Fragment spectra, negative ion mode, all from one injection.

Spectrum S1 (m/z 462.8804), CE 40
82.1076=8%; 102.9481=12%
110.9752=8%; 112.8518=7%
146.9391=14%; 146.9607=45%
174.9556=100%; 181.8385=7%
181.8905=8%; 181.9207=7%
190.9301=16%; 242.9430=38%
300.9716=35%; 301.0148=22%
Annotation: Likely inorganic or metal-containing ion. Confidence 0.80. RT = 11.9 min

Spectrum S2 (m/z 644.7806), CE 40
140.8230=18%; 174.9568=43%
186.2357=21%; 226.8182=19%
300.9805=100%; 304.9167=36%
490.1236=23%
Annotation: Likely inorganic or metal-containing ion. Confidence 0.65. The spectrum may be mixed. RT = 11.9 min

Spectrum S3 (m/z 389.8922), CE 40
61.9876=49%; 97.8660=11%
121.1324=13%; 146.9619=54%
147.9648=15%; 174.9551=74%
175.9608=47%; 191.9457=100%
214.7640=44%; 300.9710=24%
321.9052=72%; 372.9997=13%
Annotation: Likely inorganic or metal-containing ion. Confidence 0.80. RT = 11.9 min

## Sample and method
Organism or sample type: Triticum aestivum
Mass spectrometer: Thermo Q Exactive HF-X Orbitrap
Study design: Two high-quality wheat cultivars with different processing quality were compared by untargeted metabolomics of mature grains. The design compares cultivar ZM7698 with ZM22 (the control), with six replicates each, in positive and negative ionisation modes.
This injection: strain: Zhengmai 7698; material: grain; method: negative polarity, C18; extract: 80% methanol; cultivar: ZM7698
Data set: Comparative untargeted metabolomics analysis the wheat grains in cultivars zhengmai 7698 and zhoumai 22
